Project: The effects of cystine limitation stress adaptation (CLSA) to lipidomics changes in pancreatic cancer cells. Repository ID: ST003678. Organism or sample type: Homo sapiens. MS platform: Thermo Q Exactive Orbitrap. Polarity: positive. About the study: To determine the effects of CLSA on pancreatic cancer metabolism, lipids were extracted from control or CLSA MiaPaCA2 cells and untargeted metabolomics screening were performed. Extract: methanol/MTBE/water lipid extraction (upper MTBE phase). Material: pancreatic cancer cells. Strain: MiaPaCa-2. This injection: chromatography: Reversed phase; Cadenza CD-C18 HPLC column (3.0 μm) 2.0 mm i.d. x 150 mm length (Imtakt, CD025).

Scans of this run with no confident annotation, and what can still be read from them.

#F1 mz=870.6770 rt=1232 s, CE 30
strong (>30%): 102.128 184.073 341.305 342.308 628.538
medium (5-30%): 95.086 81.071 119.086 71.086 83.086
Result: Small ions: 119.086 C9H11+, 102.128 C6H16N+, 95.086 C7H11+, 81.071 C6H9+, 71.086 C5H11+.

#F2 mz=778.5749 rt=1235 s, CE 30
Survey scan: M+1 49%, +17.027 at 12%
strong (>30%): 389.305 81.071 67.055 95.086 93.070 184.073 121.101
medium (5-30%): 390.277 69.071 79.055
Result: Tentative composition C45H81NO7P+. (p = 0.86)

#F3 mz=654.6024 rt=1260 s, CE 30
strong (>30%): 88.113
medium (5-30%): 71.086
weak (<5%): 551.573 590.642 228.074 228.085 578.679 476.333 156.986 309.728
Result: Ranked ion formulas (unconfirmed): C40H80NO5+, score 0.63. Small ions: 88.113 C5H14N+, 71.086 C5H11+.

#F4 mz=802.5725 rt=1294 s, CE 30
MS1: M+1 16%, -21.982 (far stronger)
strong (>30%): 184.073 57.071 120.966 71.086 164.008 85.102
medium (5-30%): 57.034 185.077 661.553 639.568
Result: Peaks explained: 71.086 C5H11+, 57.071 C4H9+. Tentative composition C45H82NNaO7P+. (p = 0.77)

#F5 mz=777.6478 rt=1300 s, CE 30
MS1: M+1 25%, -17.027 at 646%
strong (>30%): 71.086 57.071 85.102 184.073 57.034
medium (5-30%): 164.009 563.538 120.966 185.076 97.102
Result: A weak lead: PE O-38:1, C43H86NO7P, [M+NH4]+. (p = 0.56)

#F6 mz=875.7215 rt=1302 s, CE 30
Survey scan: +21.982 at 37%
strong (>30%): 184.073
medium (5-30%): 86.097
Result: C49H100N2O8P+; most likely C49H96NO8P as [M+NH4]+. No structure assigned. (p = 0.73)

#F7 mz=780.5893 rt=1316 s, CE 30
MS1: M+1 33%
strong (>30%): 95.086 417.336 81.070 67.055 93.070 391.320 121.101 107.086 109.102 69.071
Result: The ion is C45H83NO7P+. This scan alone may not settle the call. (p = 0.94)

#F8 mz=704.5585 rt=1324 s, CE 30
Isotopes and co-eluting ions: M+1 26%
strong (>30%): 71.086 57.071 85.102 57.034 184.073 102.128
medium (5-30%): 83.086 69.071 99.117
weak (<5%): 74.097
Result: Fragments: 71.086 C5H11+, 57.071 C4H9+. Likely the lipid PE O-34:1 (C39H78NO7P, [M+H]+). (p = 0.87)

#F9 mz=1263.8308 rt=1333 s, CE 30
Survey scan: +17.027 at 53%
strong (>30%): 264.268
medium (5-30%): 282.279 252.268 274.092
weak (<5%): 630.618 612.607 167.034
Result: Main product ions: 282.279 C18H36NO+, 264.268 C18H34N+, 252.268 C17H34N+. Tentatively GM3 d18:1/24:1, CCCCCCCCC=CCCCCCCCCCCCCCC(=O)NC(COC1OC(CO)C(OC2OC(CO)C(O)C(OC3(C(=O)O)CC(O)C(NC(C)=O)C(C(O)C(O)CO)O3)C2O)C(O)C1O)C(O)C=CCCCCCCCCCCCCC or a related isomer (C65H118N2O21, [M+H]+). Likely class: Sphingolipids. (p = 0.52).
Ranked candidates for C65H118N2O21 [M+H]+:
- 0.52 GM3 d18:1/24:1, CCCCCCCCC=CCCCCCCCCCCCCCC(=O)NC(COC1OC(CO)C(OC2OC(CO)C(O)C(OC3(C(=O)O)CC(O)C(NC(C)=O)C(C(O)C(O)CO)O3)C2O)C(O)C1O)C(O)C=CCCCCCCCCCCCCC
- 0.48 other

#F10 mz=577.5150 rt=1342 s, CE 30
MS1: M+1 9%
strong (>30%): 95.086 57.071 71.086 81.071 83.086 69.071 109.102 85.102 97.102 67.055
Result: Peaks explained: 95.086 C7H11+, 57.071 C4H9+. Tentative composition C35H70NaO4+.

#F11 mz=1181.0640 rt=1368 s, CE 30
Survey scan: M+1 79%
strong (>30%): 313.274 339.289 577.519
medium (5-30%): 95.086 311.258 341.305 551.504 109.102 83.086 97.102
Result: Small ions: 109.102 C8H13+, 97.102 C7H13+, 95.086 C7H11+, 83.086 C6H11+.

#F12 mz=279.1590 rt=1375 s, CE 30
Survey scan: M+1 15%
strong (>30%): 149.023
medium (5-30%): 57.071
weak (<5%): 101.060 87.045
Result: Fragment formulas: 149.023 C8H5O3+, 57.071 C4H9+. C16H23O4+; most likely C16H22O4 as [M+H]+. No structure assigned. Likely class: Benzene and substituted derivatives. (p = 0.99).
Ranked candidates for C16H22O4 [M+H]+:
- 0.30 Dibutyl phthalate, CCCCOC(=O)c1ccccc1C(=O)OCCCC
- 0.11 Diisobutyl phthalate, CC(C)COC(=O)c1ccccc1C(=O)OCC(C)C
- 0.59 other

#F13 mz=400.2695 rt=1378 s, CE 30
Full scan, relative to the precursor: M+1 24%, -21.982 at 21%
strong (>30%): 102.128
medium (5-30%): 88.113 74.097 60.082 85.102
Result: Tentative composition C21H38NO6+. (p = 0.63)

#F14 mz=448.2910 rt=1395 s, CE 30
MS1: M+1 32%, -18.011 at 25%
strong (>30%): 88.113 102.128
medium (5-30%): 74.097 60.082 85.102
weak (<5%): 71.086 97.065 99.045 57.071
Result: Ranked ion formulas (unconfirmed): C22H42NO8+, score 0.86. Small ions: 102.128 C6H16N+, 88.113 C5H14N+, 85.102 C6H13+, 74.097 C4H12N+, 60.082 C3H10N+.

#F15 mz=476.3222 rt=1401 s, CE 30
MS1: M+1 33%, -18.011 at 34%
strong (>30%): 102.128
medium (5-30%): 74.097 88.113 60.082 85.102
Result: Ranked ion formulas (unconfirmed): C24H46NO8+, score 0.83. Small ions: 102.128 C6H16N+, 88.113 C5H14N+, 85.102 C6H13+, 74.097 C4H12N+.

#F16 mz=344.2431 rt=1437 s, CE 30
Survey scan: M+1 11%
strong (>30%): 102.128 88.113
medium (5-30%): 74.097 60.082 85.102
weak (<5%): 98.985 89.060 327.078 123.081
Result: Main product ions: 102.128 C6H16N+, 88.113 C5H14N+, 74.097 C4H12N+, 60.082 C3H10N+. Tentative composition C18H34NO5+. (p = 0.81)

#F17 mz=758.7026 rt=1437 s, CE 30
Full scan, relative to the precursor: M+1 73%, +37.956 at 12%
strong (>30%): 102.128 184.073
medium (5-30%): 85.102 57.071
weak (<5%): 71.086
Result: Small ions: 102.128 C6H16N+, 85.102 C6H13+.

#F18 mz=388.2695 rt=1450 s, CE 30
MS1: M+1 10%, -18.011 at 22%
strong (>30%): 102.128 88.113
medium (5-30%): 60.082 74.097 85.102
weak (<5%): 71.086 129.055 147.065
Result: Tentative composition C20H38NO6+. (p = 0.81)

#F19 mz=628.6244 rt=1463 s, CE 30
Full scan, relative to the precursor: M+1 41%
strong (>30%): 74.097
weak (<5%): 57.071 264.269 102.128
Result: Ranked ion formulas (unconfirmed): C39H82NO4+, score 0.85. Small ions: 74.097 C4H12N+.

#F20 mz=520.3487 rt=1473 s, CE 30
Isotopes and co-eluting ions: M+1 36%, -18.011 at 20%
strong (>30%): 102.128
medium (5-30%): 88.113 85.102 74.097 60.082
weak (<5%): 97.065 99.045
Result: Ranked ion formulas (unconfirmed): C26H50NO9+, score 0.82. Assuming C26H50NO9+: fragments: 102.128 C6H16N+, 88.113 C5H14N+, 85.102 C6H13+.

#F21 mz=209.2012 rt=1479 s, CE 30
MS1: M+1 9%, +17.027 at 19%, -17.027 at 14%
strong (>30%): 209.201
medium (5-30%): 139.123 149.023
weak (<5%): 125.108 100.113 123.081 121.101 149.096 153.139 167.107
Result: Tentative composition C13H25N2+. (p = 0.87)

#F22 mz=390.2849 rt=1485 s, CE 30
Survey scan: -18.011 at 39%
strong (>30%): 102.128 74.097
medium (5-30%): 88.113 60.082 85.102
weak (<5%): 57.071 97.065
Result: Ranked ion formulas (unconfirmed): C20H40NO6+, score 0.88. Assuming C20H40NO6+: fragments: 102.128 C6H16N+, 88.113 C5H14N+, 85.102 C6H13+, 74.097 C4H12N+, 60.082 C3H10N+.

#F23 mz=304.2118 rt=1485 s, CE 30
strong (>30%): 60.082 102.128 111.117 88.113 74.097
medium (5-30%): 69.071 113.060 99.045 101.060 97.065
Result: Tentative composition C15H30NO5+. The call may need more than this one scan. (p = 0.79) The spectrum may be mixed.

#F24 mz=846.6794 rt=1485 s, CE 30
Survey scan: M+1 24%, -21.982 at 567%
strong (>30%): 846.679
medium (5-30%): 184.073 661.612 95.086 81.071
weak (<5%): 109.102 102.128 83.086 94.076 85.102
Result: Small ions: 109.102 C8H13+, 102.128 C6H16N+, 95.086 C7H11+, 83.086 C6H11+, 81.071 C6H9+.

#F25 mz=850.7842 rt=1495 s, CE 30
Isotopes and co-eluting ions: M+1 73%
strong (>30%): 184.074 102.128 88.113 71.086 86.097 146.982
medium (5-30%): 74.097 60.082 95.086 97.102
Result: Small ions: 102.128 C6H16N+, 88.113 C5H14N+, 86.097 C5H12N+, 74.097 C4H12N+, 71.086 C5H11+.

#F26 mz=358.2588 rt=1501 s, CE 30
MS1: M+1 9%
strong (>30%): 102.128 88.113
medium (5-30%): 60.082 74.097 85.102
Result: Tentative composition C19H36NO5+. (p = 0.79)

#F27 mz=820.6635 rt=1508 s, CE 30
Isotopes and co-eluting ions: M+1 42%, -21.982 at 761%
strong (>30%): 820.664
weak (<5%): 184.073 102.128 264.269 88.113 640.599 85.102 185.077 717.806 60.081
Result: Losses from the precursor: C6H12O6 to 640.599. Small ions: 102.128 C6H16N+, 88.113 C5H14N+, 85.102 C6H13+, 60.081 C3H10N+.

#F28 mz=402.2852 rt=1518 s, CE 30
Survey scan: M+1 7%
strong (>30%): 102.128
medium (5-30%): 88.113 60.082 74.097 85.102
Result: Assigned ions: 102.128 C6H16N+, 88.113 C5H14N+. Tentative composition C21H40NO6+. (p = 0.72)

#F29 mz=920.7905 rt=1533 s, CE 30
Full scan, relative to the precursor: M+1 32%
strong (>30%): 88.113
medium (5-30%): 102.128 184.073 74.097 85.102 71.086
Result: Small ions: 102.128 C6H16N+, 88.113 C5H14N+, 85.102 C6H13+, 74.097 C4H12N+, 71.086 C5H11+.

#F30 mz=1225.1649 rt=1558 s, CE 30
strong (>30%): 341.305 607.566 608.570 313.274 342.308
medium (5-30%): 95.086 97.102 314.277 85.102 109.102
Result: Small ions: 109.102 C8H13+, 97.102 C7H13+, 95.086 C7H11+, 85.102 C6H13+.
